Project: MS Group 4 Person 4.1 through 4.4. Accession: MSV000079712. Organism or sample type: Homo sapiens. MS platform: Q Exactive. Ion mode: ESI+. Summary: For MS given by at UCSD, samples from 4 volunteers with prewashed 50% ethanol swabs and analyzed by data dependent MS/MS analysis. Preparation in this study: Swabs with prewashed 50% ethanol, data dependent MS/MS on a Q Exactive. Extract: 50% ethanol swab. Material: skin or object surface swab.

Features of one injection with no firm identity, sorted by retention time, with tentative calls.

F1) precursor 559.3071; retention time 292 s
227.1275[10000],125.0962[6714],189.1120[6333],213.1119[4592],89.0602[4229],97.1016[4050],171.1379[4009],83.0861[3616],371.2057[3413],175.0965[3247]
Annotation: By mass alone: 125.0962 C8H13O+, 97.1016 C7H13+, 89.0602 C4H9O2+, 83.0861 C6H11+. No confident formula. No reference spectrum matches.

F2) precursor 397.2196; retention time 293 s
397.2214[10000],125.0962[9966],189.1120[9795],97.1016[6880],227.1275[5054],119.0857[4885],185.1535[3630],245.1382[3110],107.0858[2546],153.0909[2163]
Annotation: By mass alone: 125.0962 C8H13O+, 119.0857 C9H11+, 107.0858 C8H11+, 97.1016 C7H13+. Formula candidates: C19H34NaO7+ (91% of fragment height). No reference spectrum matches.

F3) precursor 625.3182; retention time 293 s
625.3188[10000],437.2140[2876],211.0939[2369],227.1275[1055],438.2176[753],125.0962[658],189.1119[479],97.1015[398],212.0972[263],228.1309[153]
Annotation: Best ion formula, uncertain: C30H50NaO12+.
Fragment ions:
97.1015 C7H13+
125.0962 C8H13O+
189.1119 C9H17O4+
211.0939 C9H16NaO4+
227.1275 C12H19O4+
437.2140 C21H34NaO8+ (C9H16O4 lost)
625.3188 C30H50NaO12+ precursor

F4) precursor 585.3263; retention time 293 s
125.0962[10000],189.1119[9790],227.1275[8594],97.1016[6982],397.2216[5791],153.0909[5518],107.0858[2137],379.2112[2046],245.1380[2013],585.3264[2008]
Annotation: Best ion formula, uncertain: C30H49O11+.
Fragment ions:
97.1016 C7H13+
107.0858 C8H11+
125.0962 C8H13O+
153.0909 C9H13O2+
189.1119 C9H17O4+
227.1275 C12H19O4+
245.1380 C12H21O5+
379.2112 C21H31O6+
397.2216 C21H33O7+ (C9H16O4 lost)
585.3264 C30H49O11+ precursor

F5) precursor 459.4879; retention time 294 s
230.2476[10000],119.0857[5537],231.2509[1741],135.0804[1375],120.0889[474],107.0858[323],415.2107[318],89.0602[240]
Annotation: Best ion formula, uncertain: C28H63N2O2+.
Fragment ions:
230.2476 C14H32NO+

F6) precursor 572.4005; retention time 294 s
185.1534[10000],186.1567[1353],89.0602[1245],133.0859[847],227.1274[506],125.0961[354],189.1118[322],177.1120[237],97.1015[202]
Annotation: [M+NH4]+ of C27H54O11, probably CCCCCCCCC(=O)OCCOCCOCCOCCOCCOCCOCCOCCOCCO.
Fragment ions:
89.0602 C4H9O2+
185.1534 C11H21O2+
227.1274 C12H19O4+
Ranked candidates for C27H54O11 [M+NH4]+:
0.73 CCCCCCCCC(=O)OCCOCCOCCOCCOCCOCCOCCOCCOCCO
0.27 none of these

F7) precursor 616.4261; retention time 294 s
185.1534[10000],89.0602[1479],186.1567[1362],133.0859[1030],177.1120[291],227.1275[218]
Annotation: [M+NH4]+ of C29H58O12; best candidate, uncertain: CCCCCCCCC(=O)OCCOCCOCCOCCOCCOCCOCCOCCOCCOCCO.
Fragment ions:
89.0602 C4H9O2+
185.1534 C11H21O2+
Ranked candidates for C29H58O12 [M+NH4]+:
0.64 CCCCCCCCC(=O)OCCOCCOCCOCCOCCOCCOCCOCCOCCOCCO
0.36 none of these

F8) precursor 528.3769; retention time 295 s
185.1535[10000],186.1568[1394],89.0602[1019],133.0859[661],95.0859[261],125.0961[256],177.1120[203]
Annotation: [M+NH4]+ of C25H50O10; best candidate, uncertain: CCCCCCCCC(=O)OCCOCCOCCOCCOCCOCCOCCOCCO. Class: Fatty Acyls. A better scan would help confirm this.
Fragment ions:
89.0602 C4H9O2+
185.1535 C11H21O2+
Ranked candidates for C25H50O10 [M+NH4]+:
0.54 CCCCCCCCC(=O)OCCOCCOCCOCCOCCOCCOCCOCCO
0.46 none of these

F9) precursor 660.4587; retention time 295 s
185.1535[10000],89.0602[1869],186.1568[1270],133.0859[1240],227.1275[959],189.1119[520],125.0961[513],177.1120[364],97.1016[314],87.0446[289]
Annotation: Formula candidates: C35H67NO8P+ (90% of fragment height). Top candidate: [M+H]+ of C35H66NO8P. Assuming C35H67NO8P+: fragments: 227.1275 C12H19O4+, 189.1119 C9H17O4+, 185.1535 C11H21O2+, 125.0961 C8H13O+. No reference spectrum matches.

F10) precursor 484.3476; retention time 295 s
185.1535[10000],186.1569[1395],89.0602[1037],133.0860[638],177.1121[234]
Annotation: [M+NH4]+ of C23H46O9; best candidate, uncertain: CCCCCCCCC(=O)OCCOCCOCCOCCOCCOCCOCCO.
Fragment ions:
89.0602 C4H9O2+
185.1535 C11H21O2+
Ranked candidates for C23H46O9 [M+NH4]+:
0.62 CCCCCCCCC(=O)OCCOCCOCCOCCOCCOCCOCCO
0.38 none of these

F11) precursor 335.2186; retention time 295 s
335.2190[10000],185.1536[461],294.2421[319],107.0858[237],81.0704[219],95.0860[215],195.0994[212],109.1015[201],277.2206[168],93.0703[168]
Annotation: Ion C18H32NaO4+, likely [M+Na]+ of C18H32O4; structure open. A better scan would help confirm this.
Fragment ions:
81.0704 C6H9+
93.0703 C7H9+
95.0860 C7H11+
107.0858 C8H11+
109.1015 C8H13+
185.1536 C11H21O2+ (C7H11NaO2 lost)
195.0994 C9H16NaO3+ (C9H16O lost)
335.2190 C18H32NaO4+ precursor

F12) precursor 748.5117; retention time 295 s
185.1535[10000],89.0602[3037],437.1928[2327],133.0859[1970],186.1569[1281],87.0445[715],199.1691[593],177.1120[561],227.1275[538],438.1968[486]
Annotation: Formula candidates: C39H75NO10P+ (90% of fragment height); C41H70N3O9+ (90% of fragment height). Top candidate: [M+H]+ of C39H74NO10P. Assuming C39H75NO10P+: fragment formulas: 437.1928 C19H34O9P+, 227.1275 C12H19O4+, 199.1691 C12H23O2+, 185.1535 C11H21O2+, 87.0445 C4H7O2+. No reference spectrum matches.

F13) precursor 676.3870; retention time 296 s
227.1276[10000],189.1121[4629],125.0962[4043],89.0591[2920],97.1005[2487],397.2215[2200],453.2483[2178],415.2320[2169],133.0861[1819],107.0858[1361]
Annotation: By mass alone: 125.0962 C8H13O+, 107.0858 C8H11+, 97.1005 C7H13+, 89.0591 C4H9O2+. Formula candidates: C33H58NO13+ (96% of fragment height). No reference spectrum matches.

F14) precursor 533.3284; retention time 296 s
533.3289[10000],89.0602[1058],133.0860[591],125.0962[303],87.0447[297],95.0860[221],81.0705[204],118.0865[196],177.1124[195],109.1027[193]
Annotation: [M+Na]+ of C25H50O10; best candidate, uncertain: CCCCCCCCC(=O)OCCOCCOCCOCCOCCOCCOCCOCCO. This ion alone may not settle the call.
Fragment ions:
81.0705 C6H9+
87.0447 C4H7O2+
89.0602 C4H9O2+
95.0860 C7H11+
125.0962 C8H13O+
533.3289 C25H50NaO10+ precursor

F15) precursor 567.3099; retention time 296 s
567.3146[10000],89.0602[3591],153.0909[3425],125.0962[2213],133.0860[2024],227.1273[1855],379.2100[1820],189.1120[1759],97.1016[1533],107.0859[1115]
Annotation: By mass alone: 125.0962 C8H13O+, 107.0859 C8H11+, 97.1016 C7H13+, 89.0602 C4H9O2+. No confident formula. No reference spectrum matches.

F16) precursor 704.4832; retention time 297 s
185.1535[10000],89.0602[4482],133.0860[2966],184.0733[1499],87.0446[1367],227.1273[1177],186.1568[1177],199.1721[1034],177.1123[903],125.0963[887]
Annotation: By mass alone: 125.0963 C8H13O+, 89.0602 C4H9O2+, 87.0446 C4H7O2+. No confident formula. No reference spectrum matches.

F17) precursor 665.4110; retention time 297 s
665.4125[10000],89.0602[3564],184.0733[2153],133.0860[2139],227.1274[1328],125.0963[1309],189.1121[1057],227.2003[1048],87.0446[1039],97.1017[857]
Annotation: By mass alone: 125.0963 C8H13O+, 97.1017 C7H13+, 89.0602 C4H9O2+, 87.0446 C4H7O2+. No confident formula. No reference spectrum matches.

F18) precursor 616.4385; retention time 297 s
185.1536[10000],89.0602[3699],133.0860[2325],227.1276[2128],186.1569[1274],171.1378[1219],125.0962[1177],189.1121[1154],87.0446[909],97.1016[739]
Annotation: By mass alone: 125.0962 C8H13O+, 97.1016 C7H13+, 89.0602 C4H9O2+, 87.0446 C4H7O2+. Formula candidates: C33H62NO9+ (95% of fragment height). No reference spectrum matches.

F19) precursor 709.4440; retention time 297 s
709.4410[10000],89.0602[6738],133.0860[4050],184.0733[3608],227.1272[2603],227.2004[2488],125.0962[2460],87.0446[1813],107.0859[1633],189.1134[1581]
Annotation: By mass alone: 125.0962 C8H13O+, 107.0859 C8H11+, 89.0602 C4H9O2+, 87.0446 C4H7O2+. No confident formula. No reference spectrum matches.

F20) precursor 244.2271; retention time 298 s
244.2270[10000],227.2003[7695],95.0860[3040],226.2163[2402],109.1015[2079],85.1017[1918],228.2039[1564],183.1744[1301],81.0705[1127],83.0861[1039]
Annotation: [M+H]+ of C14H29NO2; a weak lead is N-lauroylethanolamine, CCCCCCCCCCCC(=O)NCCO or something close to it.
Fragment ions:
81.0705 C6H9+ (C8H21NO2 lost)
83.0861 C6H11+ (C8H19NO2 lost)
85.1017 C6H13+ (C8H17NO2 lost)
95.0860 C7H11+ (C7H19NO2 lost)
109.1015 C8H13+ (C6H17NO2 lost)
183.1744 C12H23O+ (C2H7NO lost)
226.2163 C14H28NO+ (H2O lost)
227.2003 C14H27O2+ (NH3 lost)
244.2270 C14H30NO2+ precursor
Ranked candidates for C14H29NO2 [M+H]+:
0.52 N-lauroylethanolamine, CCCCCCCCCCCC(=O)NCCO
0.11 N-(3-hydroxypropyl)undecanamide, CCCCCCCCCCC(=O)NCCCO
0.05 2-aminoethyl dodecanoate, CCCCCCCCCCCC(=O)OCCN
0.32 none of these

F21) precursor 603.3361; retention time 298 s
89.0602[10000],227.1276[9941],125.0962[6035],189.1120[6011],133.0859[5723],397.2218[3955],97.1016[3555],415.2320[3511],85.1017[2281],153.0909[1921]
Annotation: Best ion formula, uncertain: C30H51O12+.
Fragment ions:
85.1017 C6H13+
89.0602 C4H9O2+
97.1016 C7H13+
125.0962 C8H13O+
153.0909 C9H13O2+
189.1120 C9H17O4+
227.1276 C12H19O4+
397.2218 C21H33O7+
415.2320 C21H35O8+ (C9H16O4 lost)

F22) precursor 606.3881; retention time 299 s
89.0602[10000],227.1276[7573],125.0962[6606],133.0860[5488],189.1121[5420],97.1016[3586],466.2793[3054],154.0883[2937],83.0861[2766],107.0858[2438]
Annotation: Best ion formula, uncertain: C30H56NO11+. A better scan would help confirm this.
Fragment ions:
83.0861 C6H11+
89.0602 C4H9O2+
97.1016 C7H13+
107.0858 C8H11+
125.0962 C8H13O+
189.1121 C9H17O4+
227.1276 C12H19O4+

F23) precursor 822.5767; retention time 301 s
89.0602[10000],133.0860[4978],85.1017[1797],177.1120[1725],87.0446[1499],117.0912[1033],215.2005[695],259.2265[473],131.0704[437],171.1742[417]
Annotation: [M+NH4]+ of C39H80O16; a weak lead is CCCCCCCCCOCCOCCOCCOCCOCCOCCOCCOCCOCCOCCOCCOCCOCCOCCOCCO or something close to it. Class: Organooxygen compounds.
Fragment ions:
85.1017 C6H13+
87.0446 C4H7O2+
89.0602 C4H9O2+
117.0912 C6H13O2+
131.0704 C6H11O3+
171.1742 C11H23O+
215.2005 C13H27O2+
259.2265 C15H31O3+
Ranked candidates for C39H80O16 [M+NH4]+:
0.34 CCCCCCCCCOCCOCCOCCOCCOCCOCCOCCOCCOCCOCCOCCOCCOCCOCCOCCO
0.03 CCCCCCC(C)COCCOCCOCCOCCOCCOCCOCCOCCOCCOCCOCCOCCOCCOCCOCCO (in silico)
0.63 none of these

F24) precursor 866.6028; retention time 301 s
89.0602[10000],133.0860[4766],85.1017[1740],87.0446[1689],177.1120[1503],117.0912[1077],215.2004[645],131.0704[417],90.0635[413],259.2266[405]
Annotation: [M+NH4]+ of C41H84O17; a weak lead is CCCCCCCCCOCCOCCOCCOCCOCCOCCOCCOCCOCCOCCOCCOCCOCCOCCOCCOCCO or something close to it.
Fragment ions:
85.1017 C6H13+
87.0446 C4H7O2+
89.0602 C4H9O2+
117.0912 C6H13O2+
131.0704 C6H11O3+
215.2004 C13H27O2+
259.2266 C15H31O3+
Ranked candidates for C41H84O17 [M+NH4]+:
0.41 CCCCCCCCCOCCOCCOCCOCCOCCOCCOCCOCCOCCOCCOCCOCCOCCOCCOCCOCCO
0.59 none of these

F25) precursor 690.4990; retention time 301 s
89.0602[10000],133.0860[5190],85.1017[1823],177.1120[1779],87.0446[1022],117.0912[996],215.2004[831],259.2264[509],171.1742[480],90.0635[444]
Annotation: [M+NH4]+ of C33H68O13; best candidate, uncertain: CCCCCCCCCOCCOCCOCCOCCOCCOCCOCCOCCOCCOCCOCCOCCO. Class: Organooxygen compounds.
Fragment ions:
85.1017 C6H13+
87.0446 C4H7O2+
89.0602 C4H9O2+
117.0912 C6H13O2+
171.1742 C11H23O+
215.2004 C13H27O2+
259.2264 C15H31O3+
Ranked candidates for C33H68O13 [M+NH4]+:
0.52 CCCCCCCCCOCCOCCOCCOCCOCCOCCOCCOCCOCCOCCOCCOCCO
0.48 none of these

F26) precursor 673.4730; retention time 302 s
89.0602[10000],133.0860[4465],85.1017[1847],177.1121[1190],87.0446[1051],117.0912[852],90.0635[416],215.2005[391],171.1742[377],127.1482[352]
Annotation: [M+H]+ of C33H68O13; a weak lead is CCCCCCCCCOCCOCCOCCOCCOCCOCCOCCOCCOCCOCCOCCOCCO or something close to it.
Fragment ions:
85.1017 C6H13+
87.0446 C4H7O2+
89.0602 C4H9O2+
117.0912 C6H13O2+
Ranked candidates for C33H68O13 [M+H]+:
0.41 CCCCCCCCCOCCOCCOCCOCCOCCOCCOCCOCCOCCOCCOCCOCCO
0.59 none of these

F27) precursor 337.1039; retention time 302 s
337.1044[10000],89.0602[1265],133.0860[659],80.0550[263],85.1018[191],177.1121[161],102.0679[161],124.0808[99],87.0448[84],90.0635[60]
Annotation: Best ion formula, uncertain: C18H18NaO5+.
Fragment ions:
85.1018 C6H13+
87.0448 C4H7O2+
337.1044 C18H18NaO5+ precursor

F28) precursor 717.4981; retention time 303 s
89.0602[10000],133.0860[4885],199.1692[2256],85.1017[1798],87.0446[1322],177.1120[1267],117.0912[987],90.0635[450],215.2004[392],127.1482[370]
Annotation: [M+H]+ of C35H72O14; best candidate, uncertain: CCCCCCCCCOCCOCCOCCOCCOCCOCCOCCOCCOCCOCCOCCOCCOCCO.
Fragment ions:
85.1017 C6H13+
87.0446 C4H7O2+
89.0602 C4H9O2+
117.0912 C6H13O2+
199.1692 C12H23O2+
Ranked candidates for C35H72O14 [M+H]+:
0.52 CCCCCCCCCOCCOCCOCCOCCOCCOCCOCCOCCOCCOCCOCCOCCOCCO
0.48 none of these

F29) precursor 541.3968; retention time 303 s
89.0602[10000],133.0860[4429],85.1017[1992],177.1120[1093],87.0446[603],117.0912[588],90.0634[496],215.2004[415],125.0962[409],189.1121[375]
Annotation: Best ion formula, uncertain: C27H57O10+. This ion alone may not settle the call.
Fragment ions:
85.1017 C6H13+
87.0446 C4H7O2+
89.0602 C4H9O2+
117.0912 C6H13O2+
125.0962 C8H13O+
215.2004 C13H27O2+

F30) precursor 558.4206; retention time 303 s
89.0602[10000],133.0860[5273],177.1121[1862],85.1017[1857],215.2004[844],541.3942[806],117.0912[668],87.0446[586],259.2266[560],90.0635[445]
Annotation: [M+NH4]+ of C27H56O10; best candidate, uncertain: CCCCCCCCCOCCOCCOCCOCCOCCOCCOCCOCCOCCO. Class: Organooxygen compounds.
Fragment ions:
85.1017 C6H13+
87.0446 C4H7O2+
89.0602 C4H9O2+
117.0912 C6H13O2+
215.2004 C13H27O2+
259.2266 C15H31O3+
541.3942 C27H57O10+ (NH3 lost)
Ranked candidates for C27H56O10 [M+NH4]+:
0.70 CCCCCCCCCOCCOCCOCCOCCOCCOCCOCCOCCOCCO
0.30 none of these

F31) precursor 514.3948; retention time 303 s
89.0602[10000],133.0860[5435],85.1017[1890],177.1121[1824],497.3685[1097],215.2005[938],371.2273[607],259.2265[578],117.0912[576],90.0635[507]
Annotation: [M+NH4]+ of C25H52O9; best candidate, uncertain: CCCCCCCCCOCCOCCOCCOCCOCCOCCOCCOCCO.
Fragment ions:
85.1017 C6H13+
89.0602 C4H9O2+
117.0912 C6H13O2+
215.2005 C13H27O2+
259.2265 C15H31O3+
371.2273 C16H35O9+ (C9H21N lost)
497.3685 C25H53O9+ (NH3 lost)
Ranked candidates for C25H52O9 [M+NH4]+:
0.65 CCCCCCCCCOCCOCCOCCOCCOCCOCCOCCOCCO
0.35 none of these

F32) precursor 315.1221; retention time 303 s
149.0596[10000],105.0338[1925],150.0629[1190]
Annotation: [M+H]+ of C18H18O5; best candidate, uncertain: Diethylene glycol dibenzoate, O=C(OCCOCCOC(=O)c1ccccc1)c1ccccc1.
Fragment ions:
105.0338 C7H5O+
149.0596 C9H9O2+ (C9H10O3 lost)
Ranked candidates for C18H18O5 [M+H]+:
0.54 Diethylene glycol dibenzoate, O=C(OCCOCCOC(=O)c1ccccc1)c1ccccc1
0.46 none of these

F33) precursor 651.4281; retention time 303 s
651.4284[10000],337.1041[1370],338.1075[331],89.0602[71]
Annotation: Best ion formula, uncertain: C31H64NaO12+. This ion alone may not settle the call.

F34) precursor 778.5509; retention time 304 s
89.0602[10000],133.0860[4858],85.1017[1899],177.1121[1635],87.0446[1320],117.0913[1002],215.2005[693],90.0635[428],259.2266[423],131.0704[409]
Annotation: [M+NH4]+ of C37H76O15; a weak lead is CCCCCCCCCOCCOCCOCCOCCOCCOCCOCCOCCOCCOCCOCCOCCOCCOCCO or something close to it.
Fragment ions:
85.1017 C6H13+
87.0446 C4H7O2+
89.0602 C4H9O2+
117.0913 C6H13O2+
131.0704 C6H11O3+
215.2005 C13H27O2+
259.2266 C15H31O3+
Ranked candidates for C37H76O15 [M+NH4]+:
0.38 CCCCCCCCCOCCOCCOCCOCCOCCOCCOCCOCCOCCOCCOCCOCCOCCOCCO
0.62 none of these
